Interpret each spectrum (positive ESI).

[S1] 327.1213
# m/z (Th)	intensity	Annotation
267.1030	100	C17H15O3+ (C2H4O2 lost)
239.1076	37	C16H15O2+ (C3H4O3 lost)
211.0765	26	C14H11O2+
281.1171	17	C18H17O3+ (CH2O2 lost)
268.1069	15
240.1107	6
239.0721	5	C15H11O3+ (C4H8O2 lost)
212.0777	4
225.0943	4
282.1200	3
141.0691	3
195.0788	3
153.0717	3
157.0652	3
253.1219	3
171.0820	2
167.0873	2
269.1121	2
Annotation?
Likely formula C19H18O5 ([M+H]+, ion C19H19O5+). Class: Coumarins and derivatives. tR 328 s.
Chance of each structure for C19H18O5 [M+H]+: Cc1c(CCC(=O)O)c(=O)oc2cc3oc4c(c3cc12)CCCC4 (0.52) | Cc1cc(=O)oc2c1cc(CCC(=O)O)c1oc3c(c12)CCCC3 (in silico) (0.03) | not listed (0.45)

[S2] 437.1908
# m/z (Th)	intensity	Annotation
303.1242	100
275.0914	75
315.6919	73
151.0760	71	C9H11O2+
288.1365	69
434.3074	69
246.1369	66
337.1201	64
421.1849	61
287.1273	58
184.8713	56
301.2178	56
335.1532	56	C18H23O6+
133.0672	49
435.2619	49
388.2665	41
253.1621	36	C18H21O+
316.6687	25
Best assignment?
Tentative composition C24H30NaO6+. Another ion of the same compound would help confirm this. tR 339 s.

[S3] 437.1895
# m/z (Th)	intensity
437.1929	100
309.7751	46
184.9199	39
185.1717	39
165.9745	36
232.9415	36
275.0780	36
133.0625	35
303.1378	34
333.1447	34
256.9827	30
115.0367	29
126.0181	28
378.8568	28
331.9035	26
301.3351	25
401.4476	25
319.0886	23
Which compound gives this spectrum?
Tentative composition C24H30NaO6+. Another ion of the same compound would help confirm this. Much of the strong signal is not assigned to this ion. tR 338 s.

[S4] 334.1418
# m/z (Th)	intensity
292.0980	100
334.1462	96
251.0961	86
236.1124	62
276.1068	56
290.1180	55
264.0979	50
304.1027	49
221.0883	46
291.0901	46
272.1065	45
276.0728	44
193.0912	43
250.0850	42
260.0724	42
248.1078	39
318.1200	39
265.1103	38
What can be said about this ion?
Precursor loses C3H6 to 292.0980. tR 334 s.

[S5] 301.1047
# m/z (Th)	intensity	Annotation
241.0858	100	C15H13O3+ (C2H4O2 lost)
213.0935	61	C14H13O2+ (C3H4O3 lost)
242.0944	36
194.8642	27
212.0965	21
143.0871	20	C11H11+
166.0798	20
178.0775	20
255.1019	19	C16H15O3+ (CH2O2 lost)
157.9834	18
156.0928	18
185.0975	18	C13H13O+
159.0735	17
212.0774	16
256.1030	15
142.0723	15
143.0656	15
227.1339	15
Identity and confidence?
Tentative composition C17H17O5+. tR 306 s.
Chance of each structure for C17H16O5 [M+H]+: Cc1oc2cc3oc(=O)c(CCC(=O)O)c(C)c3cc2c1C (0.19) | Cc1coc2c(C)c3oc(=O)c(CCC(=O)O)c(C)c3cc12 (0.09) | not listed (0.72)

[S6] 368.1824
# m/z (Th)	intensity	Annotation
267.1028	100	C17H15O3+
268.1054	31
239.1095	25	C16H15O2+
309.1146	18	C19H17O4+ (C3H9N lost)
281.1199	18	C18H17O3+ (C4H9NO lost)
211.0783	10	C14H11O2+
282.1173	9
248.0768	8
157.0582	6
220.7601	5
310.1167	5
185.0771	5
221.0974	5	C16H13O+
271.1116	5	C20H15O+ (C2H11NO3 lost)
292.0946	5
166.1773	5
145.0652	5	C10H9O+
173.9950	4
What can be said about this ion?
Tentative composition C22H26NO4+. tR 336 s.

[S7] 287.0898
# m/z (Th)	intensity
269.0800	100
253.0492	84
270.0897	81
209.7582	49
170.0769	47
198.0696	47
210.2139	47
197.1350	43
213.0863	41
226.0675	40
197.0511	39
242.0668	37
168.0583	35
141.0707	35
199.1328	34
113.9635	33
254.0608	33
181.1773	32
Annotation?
Tentative composition C16H15O5+. Much of the strong signal is not assigned to this ion. tR 314 s.

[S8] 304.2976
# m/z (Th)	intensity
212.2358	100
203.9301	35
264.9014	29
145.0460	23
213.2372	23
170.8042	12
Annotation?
[M]+ of C21H38N; a weak lead is Benzododecinium, CCCCCCCCCCCC[N+](C)(C)Cc1ccccc1 or something close to it. Much of the strong signal is not assigned to this ion. tR 336 s.

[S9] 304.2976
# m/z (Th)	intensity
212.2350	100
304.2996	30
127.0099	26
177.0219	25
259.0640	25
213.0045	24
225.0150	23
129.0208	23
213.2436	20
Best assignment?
The ion is C21H38N+. This scan alone may not settle the call. Much of the strong signal is not assigned to this ion. tR 338 s.

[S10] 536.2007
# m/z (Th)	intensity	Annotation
536.2042	100	precursor
267.1033	20	C17H15O3+
349.1059	18
492.2153	6	C30H31NNaO4+ (CO2 lost)
350.1078	5
268.1057	5
310.1181	3
309.1133	3
281.1191	2	C18H17O3+
493.2201	2
331.0891	2
239.1046	2
490.1914	1
282.1235	1
311.0574	1	C17H11O6+
171.7914	1
351.1066	1	C24H15O3+
252.1748	1
Best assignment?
[M+Na]+ of C31H31NO6; best candidate, uncertain: Cc1c(CCC(=O)N2CCC(C(=O)O)(c3ccccc3)CC2)c(=O)oc2cc3oc4c(c3cc12)CCCC4. Class: Coumarins and derivatives. Another ion of the same compound would help confirm this. tR 348 s.

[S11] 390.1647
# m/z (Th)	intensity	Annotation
390.1636	100	precursor
97.0142	63
183.0572	35
388.2624	35
333.1193	34
270.2502	33
232.0463	31
387.2630	27
252.0769	22	C14H10N3O2+
373.1681	21
164.9863	16
267.2517	4
368.8133	4
What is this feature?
Likely formula C23H20FN3O2 ([M+H]+, ion C23H21FN3O2+). This scan alone may not settle the call. tR 338 s.
Chance of each structure for C23H20FN3O2 [M+H]+: O=C(NCC1CCCO1)c1cc2c([nH]c3ccccc32)c(-c2ccc(F)cc2)n1 (0.28) | not listed (0.72)

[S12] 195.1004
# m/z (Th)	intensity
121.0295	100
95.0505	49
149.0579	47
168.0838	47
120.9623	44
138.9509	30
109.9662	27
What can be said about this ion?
Likely formula C11H14O3 ([M+H]+, ion C11H15O3+). Much of the strong signal is not assigned to this ion. tR 327 s.

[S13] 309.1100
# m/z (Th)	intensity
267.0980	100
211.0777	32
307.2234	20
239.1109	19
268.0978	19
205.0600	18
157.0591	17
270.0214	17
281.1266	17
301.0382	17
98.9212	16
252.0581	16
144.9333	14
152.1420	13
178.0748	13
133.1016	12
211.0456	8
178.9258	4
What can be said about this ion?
Tentative composition C19H17O4+. Another ion of the same compound would help confirm this. Much of the strong signal is not assigned to this ion. tR 328 s.

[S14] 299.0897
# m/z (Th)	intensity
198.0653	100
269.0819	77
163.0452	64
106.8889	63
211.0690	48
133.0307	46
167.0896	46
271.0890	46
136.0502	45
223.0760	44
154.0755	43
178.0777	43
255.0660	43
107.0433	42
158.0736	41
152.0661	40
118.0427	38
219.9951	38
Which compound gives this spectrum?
Tentative composition C17H15O5+. This scan alone may not settle the call. Much of the strong signal is not assigned to this ion. tR 314 s.

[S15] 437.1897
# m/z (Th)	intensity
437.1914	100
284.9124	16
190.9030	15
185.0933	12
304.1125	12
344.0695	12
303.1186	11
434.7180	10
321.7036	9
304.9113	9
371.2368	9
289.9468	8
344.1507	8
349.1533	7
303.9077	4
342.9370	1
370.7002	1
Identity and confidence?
Tentative composition C24H30NaO6+. This scan alone may not settle the call. tR 321 s.

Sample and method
Acquired on: maXis
Method: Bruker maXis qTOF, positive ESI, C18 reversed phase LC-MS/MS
Run type: standard
Study: NIH Natural Products Library
